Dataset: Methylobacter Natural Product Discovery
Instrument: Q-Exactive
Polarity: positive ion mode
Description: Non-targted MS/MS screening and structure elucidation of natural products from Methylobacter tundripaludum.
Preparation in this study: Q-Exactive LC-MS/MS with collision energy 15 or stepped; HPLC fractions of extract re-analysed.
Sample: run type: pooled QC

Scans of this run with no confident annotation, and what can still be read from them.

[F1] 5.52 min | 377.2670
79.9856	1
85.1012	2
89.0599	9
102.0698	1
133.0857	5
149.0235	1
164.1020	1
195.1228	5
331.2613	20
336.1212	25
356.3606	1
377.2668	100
Mass differences fit CH2O2 to 331.2613. No formula scored well. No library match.

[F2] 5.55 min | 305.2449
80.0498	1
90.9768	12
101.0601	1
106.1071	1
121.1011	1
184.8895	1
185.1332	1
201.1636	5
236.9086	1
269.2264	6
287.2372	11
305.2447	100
Composition C18H34NaO2+; not identified further. This ion alone may not settle the call.

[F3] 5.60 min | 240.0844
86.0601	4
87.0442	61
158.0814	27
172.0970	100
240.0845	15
Ranked ion formulas (unconfirmed): C9H15NNaO5+ 0.16. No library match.

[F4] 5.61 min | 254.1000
86.0603	3
87.0442	58	C4H7O2+
101.0598	3
172.0971	100	C8H14NO3+ (C2H3NaO2 lost)
186.1126	5	C9H16NO3+ (CHNaO2 lost)
194.0789	6	C8H13NNaO3+ (C2H4O2 lost)
254.1000	17	C10H17NNaO5+ precursor
Tentatively 2-[acetyl(2-acetyloxyethyl)amino]ethyl acetate, CC(=O)OCCN(CCOC(C)=O)C(C)=O (C10H17NO5, [M+Na]+). Class: Carboxylic acids and derivatives.
Candidates for C10H17NO5 [M+Na]+, with the chance of each: 2-[acetyl(2-acetyloxyethyl)amino]ethyl acetate, CC(=O)OCCN(CCOC(C)=O)C(C)=O: 0.65; other: 0.35

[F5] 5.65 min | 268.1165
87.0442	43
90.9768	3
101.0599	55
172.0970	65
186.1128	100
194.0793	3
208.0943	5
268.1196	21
Ranked ion formulas (unconfirmed): C13H18NO5+ 0.24. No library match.

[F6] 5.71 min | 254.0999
86.0601	3
87.0442	54	C4H7O2+
172.0970	100	C8H14NO3+ (C2H3NaO2 lost)
186.1125	3
194.0790	6	C8H13NNaO3+ (C2H4O2 lost)
254.0998	17	C10H17NNaO5+ precursor
Tentatively 2-[acetyl(2-acetyloxyethyl)amino]ethyl acetate, CC(=O)OCCN(CCOC(C)=O)C(C)=O (C10H17NO5, [M+Na]+).
Candidates for C10H17NO5 [M+Na]+, with the chance of each: 2-[acetyl(2-acetyloxyethyl)amino]ethyl acetate, CC(=O)OCCN(CCOC(C)=O)C(C)=O: 0.65; other: 0.35

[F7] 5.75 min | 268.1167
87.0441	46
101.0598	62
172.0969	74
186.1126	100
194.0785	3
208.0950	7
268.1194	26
Ranked ion formulas (unconfirmed): C13H18NO5+ 0.34. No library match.

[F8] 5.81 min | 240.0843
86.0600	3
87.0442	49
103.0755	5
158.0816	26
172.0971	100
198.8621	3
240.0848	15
Ranked ion formulas (unconfirmed): C9H15NNaO5+ 0.11. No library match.

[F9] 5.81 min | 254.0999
86.0604	3
87.0442	55	C4H7O2+
172.0970	100	C8H14NO3+ (C2H3NaO2 lost)
186.1127	3
194.0789	6	C8H13NNaO3+ (C2H4O2 lost)
254.1000	19	C10H17NNaO5+ precursor
Tentatively 2-[acetyl(2-acetyloxyethyl)amino]ethyl acetate, CC(=O)OCCN(CCOC(C)=O)C(C)=O (C10H17NO5, [M+Na]+).
Candidates for C10H17NO5 [M+Na]+, with the chance of each: 2-[acetyl(2-acetyloxyethyl)amino]ethyl acetate, CC(=O)OCCN(CCOC(C)=O)C(C)=O: 0.65; other: 0.35

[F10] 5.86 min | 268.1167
87.0442	44	C4H7O2+
101.0598	58	C5H9O2+
112.0754	2
172.0969	69	C8H14NO3+ (C3H5NaO2 lost)
186.1126	100	C9H16NO3+ (C2H3NaO2 lost)
208.0946	5	C9H15NNaO3+ (C2H4O2 lost)
268.1199	22
Ion C11H19NNaO5+, likely [M+Na]+ of C11H19NO5; structure open. This ion alone may not settle the call.

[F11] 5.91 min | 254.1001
87.0442	43	C4H7O2+
172.0970	100	C8H14NO3+ (C2H3NaO2 lost)
186.1123	3
194.0791	6	C8H13NNaO3+ (C2H4O2 lost)
254.0998	17	C10H17NNaO5+ precursor
Tentatively 2-[acetyl(2-acetyloxyethyl)amino]ethyl acetate, CC(=O)OCCN(CCOC(C)=O)C(C)=O (C10H17NO5, [M+Na]+).
Candidates for C10H17NO5 [M+Na]+, with the chance of each: 2-[acetyl(2-acetyloxyethyl)amino]ethyl acetate, CC(=O)OCCN(CCOC(C)=O)C(C)=O: 0.65; other: 0.35

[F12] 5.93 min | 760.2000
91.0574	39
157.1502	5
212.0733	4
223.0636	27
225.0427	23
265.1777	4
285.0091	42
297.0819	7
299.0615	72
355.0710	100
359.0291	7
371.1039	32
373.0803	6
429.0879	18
Reads as siloxane background ion.

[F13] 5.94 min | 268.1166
87.0442	40	C4H7O2+
101.0598	48	C5H9O2+
172.0969	71	C8H14NO3+ (C3H5NaO2 lost)
186.1127	100	C9H16NO3+ (C2H3NaO2 lost)
194.0791	3
208.0936	3
212.1063	3
268.1183	23	C11H19NNaO5+ precursor
Ion C11H19NNaO5+, likely [M+Na]+ of C11H19NO5; structure open. Class: Carboxylic acids and derivatives. This ion alone may not settle the call.

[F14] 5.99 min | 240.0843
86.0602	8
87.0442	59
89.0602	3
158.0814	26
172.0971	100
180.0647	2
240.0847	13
Ranked ion formulas (unconfirmed): C9H15NNaO5+ 0.13. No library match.

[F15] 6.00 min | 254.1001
86.0602	3
87.0442	55	C4H7O2+
101.0598	2
172.0970	100	C8H14NO3+ (C2H3NaO2 lost)
186.1128	3
194.0790	6	C8H13NNaO3+ (C2H4O2 lost)
254.0999	16	C10H17NNaO5+ precursor
Tentatively 2-[acetyl(2-acetyloxyethyl)amino]ethyl acetate, CC(=O)OCCN(CCOC(C)=O)C(C)=O (C10H17NO5, [M+Na]+). Class: Carboxylic acids and derivatives.
Candidates for C10H17NO5 [M+Na]+, with the chance of each: 2-[acetyl(2-acetyloxyethyl)amino]ethyl acetate, CC(=O)OCCN(CCOC(C)=O)C(C)=O: 0.65; other: 0.35

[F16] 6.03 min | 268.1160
87.0442	46	C4H7O2+
90.9767	11
101.0598	50	C5H9O2+
172.0970	72	C8H14NO3+ (C3H5NaO2 lost)
186.1127	100	C9H16NO3+ (C2H3NaO2 lost)
194.0791	5	C8H13NNaO3+ (C3H6O2 lost)
208.0946	6	C9H15NNaO3+ (C2H4O2 lost)
268.1178	25	C11H19NNaO5+ precursor
Ion C11H19NNaO5+, likely [M+Na]+ of C11H19NO5; structure open. Class: Carboxylic acids and derivatives. This ion alone may not settle the call.

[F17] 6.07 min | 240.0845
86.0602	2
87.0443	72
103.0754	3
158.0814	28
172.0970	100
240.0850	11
Ranked ion formulas (unconfirmed): C9H15NNaO5+ 0.10. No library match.

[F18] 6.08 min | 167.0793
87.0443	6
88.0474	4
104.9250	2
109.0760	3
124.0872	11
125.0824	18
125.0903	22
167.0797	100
No formula scored well. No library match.

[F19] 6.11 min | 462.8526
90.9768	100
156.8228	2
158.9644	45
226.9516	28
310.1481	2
Likely salt cluster ion: C4H8O10Cl2Na6K+.

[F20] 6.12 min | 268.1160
87.0442	47	C4H7O2+
90.9768	36
101.0599	59	C5H9O2+
158.9644	11
172.0970	71	C8H14NO3+ (C3H5NaO2 lost)
186.1127	100	C9H16NO3+ (C2H3NaO2 lost)
194.0786	6	C8H13NNaO3+ (C3H6O2 lost)
208.0944	3
268.1173	29	C11H19NNaO5+ precursor
Ion C11H19NNaO5+, likely [M+Na]+ of C11H19NO5; structure open. This ion alone may not settle the call.

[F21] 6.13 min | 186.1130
86.0602	2
87.0441	19	C4H7O2+ (C5H9NO lost)
90.0577	3
101.0599	100	C5H9O2+ (C4H7NO lost)
103.9567	2
107.0498	3
116.9724	2
121.9663	50
126.0908	3
144.9824	6
186.1135	47	C9H16NO3+ precursor
Composition C9H16NO3+; not identified further. This scan alone may not settle the call.

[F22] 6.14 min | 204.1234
87.0442	100	C4H7O2+
90.9771	5
101.0598	4
130.0863	3
135.0033	4
144.1022	27	C7H14NO2+ (C2H4O2 lost)
158.0817	12	C7H12NO3+ (C2H6O lost)
162.9985	16
204.1243	29	C9H18NO4+ precursor
Ion formula probably C9H18NO4+.

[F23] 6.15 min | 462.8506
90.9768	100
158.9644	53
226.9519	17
Likely salt cluster ion: C4H8O10Cl2Na6K+.

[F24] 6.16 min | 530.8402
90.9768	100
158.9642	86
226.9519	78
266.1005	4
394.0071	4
Likely salt cluster ion: C5H9O12Cl2Na7K+.

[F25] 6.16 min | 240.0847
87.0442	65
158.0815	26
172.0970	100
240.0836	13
Ranked ion formulas (unconfirmed): C9H15NNaO5+ 0.12. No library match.

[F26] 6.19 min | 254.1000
86.0603	3
87.0442	56	C4H7O2+
172.0970	100	C8H14NO3+ (C2H3NaO2 lost)
186.1123	3
194.0789	6	C8H13NNaO3+ (C2H4O2 lost)
254.0998	14	C10H17NNaO5+ precursor
Tentatively 2-[acetyl(2-acetyloxyethyl)amino]ethyl acetate, CC(=O)OCCN(CCOC(C)=O)C(C)=O (C10H17NO5, [M+Na]+).
Candidates for C10H17NO5 [M+Na]+, with the chance of each: 2-[acetyl(2-acetyloxyethyl)amino]ethyl acetate, CC(=O)OCCN(CCOC(C)=O)C(C)=O: 0.65; other: 0.35

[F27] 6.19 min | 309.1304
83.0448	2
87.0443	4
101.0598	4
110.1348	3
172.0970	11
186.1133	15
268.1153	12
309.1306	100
Ranked ion formulas (unconfirmed): C12H25N2O3S2+ 0.09. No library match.

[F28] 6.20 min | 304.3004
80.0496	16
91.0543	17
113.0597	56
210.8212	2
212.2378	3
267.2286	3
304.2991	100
Composition C21H38N+; not identified further.

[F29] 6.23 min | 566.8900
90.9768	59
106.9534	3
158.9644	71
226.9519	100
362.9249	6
Reads as inorganic or metal-containing ion.
